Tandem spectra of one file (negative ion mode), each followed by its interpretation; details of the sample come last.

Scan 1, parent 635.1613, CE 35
strong (>30%): 299.093 [C17H15O5-]
medium (5-30%): 284.053 [C12H12O8-•] 593.259 575.146 590.634 588.757 616.901 341.064 561.619
weak (<5%): 591.768 612.545 560.576 473.190 604.545 546.871 488.752 558.808
Annotation?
Best ion formula, uncertain: C29H31O16-. Observed at 105.2 min.

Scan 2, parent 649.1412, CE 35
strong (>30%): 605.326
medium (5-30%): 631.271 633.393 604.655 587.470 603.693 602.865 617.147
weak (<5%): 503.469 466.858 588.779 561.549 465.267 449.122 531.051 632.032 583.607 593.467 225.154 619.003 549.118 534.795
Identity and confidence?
Best ion formula, uncertain: C29H29O17-. Some main peaks are unassigned, so the spectrum may be mixed. Observed at 97.3 min.

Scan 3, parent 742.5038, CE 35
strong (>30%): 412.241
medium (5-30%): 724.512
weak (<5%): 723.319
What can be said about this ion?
Formula candidates: C47H68NO6-, score 0.28. Observed at 103.8 min.

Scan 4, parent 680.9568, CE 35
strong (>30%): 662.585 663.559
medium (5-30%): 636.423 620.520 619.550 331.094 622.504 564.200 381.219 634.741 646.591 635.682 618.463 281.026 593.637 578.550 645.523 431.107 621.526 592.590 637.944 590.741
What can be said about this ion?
Likely inorganic or metal-containing ion. Observed at 102.2 min.

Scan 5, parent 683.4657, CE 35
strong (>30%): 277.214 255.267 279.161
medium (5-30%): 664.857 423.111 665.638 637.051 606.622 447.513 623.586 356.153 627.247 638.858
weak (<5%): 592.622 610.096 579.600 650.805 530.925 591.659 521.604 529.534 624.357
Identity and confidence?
Best ion formula, uncertain: C38H68O8P-. Some main peaks are unassigned, so the spectrum may be mixed. Observed at 97.8 min.

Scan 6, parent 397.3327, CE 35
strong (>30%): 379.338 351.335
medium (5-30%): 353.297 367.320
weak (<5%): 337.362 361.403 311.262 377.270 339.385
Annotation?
Best ion formula, uncertain: C24H45O4-. Some main peaks are unassigned, so the spectrum may be mixed. Observed at 101.5 min.

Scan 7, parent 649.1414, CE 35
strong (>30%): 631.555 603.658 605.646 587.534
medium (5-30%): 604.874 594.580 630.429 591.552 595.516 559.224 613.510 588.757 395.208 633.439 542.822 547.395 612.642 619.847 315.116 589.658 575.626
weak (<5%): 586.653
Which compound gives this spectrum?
Likely inorganic or metal-containing ion. Observed at 104.9 min.

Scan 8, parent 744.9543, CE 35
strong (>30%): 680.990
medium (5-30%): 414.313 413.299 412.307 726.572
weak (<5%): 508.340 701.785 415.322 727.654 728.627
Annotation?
Formula candidates: C19H15N4O24P2-, score 0.10. Observed at 102.8 min.

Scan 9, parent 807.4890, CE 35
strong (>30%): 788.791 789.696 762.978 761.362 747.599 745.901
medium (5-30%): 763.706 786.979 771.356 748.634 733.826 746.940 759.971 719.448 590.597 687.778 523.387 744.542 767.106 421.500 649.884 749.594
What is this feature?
Best ion formula, uncertain: C44H71O13-. Some main peaks are unassigned, so the spectrum may be mixed. Observed at 101.5 min.

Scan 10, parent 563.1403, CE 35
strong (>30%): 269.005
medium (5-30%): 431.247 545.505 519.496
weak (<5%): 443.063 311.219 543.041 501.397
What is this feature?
Formula candidates: C18H33N2O14P2-, score 0.31. Observed at 104.2 min.

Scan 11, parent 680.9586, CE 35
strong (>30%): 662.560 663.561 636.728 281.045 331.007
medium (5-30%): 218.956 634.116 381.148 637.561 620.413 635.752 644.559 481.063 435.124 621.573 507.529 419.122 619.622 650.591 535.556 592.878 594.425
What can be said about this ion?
Likely inorganic or metal-containing ion. Observed at 103.7 min.

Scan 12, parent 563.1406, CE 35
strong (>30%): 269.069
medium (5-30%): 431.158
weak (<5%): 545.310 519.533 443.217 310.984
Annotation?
Best ion formula, uncertain: C26H27O14-. This scan alone may not settle the call. Some main peaks are unassigned, so the spectrum may be mixed. Observed at 99.7 min.

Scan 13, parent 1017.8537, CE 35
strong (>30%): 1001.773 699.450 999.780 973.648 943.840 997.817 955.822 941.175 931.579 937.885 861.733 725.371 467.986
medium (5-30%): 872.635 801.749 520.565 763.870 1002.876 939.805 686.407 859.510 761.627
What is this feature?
Neutral losses: C6H6 to 939.805, HPO3 to 937.885. Observed at 104.6 min.

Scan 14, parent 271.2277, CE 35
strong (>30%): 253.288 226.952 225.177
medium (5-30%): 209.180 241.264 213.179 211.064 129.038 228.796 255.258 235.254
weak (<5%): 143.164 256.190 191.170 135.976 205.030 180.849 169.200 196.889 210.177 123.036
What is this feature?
Best ion formula, uncertain: C16H31O3-. Some main peaks are unassigned, so the spectrum may be mixed. Observed at 98.9 min.

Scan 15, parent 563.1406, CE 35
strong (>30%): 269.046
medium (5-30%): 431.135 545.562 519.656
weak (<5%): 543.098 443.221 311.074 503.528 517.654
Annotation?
Formula candidates: C26H27O14-, score 0.73. Top candidate: [M-H]- of C26H28O14. Assuming C26H27O14-: main product ions: 431.135 C22H23O9-, 269.046 C15H9O5-. Observed at 104.6 min.

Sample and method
Listed for the study as a whole: Petroselinum crispum, blank sample
Acquired on: LTQ-FT (Thermo Fisher Scientific)
This injection: treatment: greenhouse grown, 15N labeled; cultivar: Paramount; organism: Petroselinum crispum; tissue: shoot
Title: LC-MS analysis of parsley
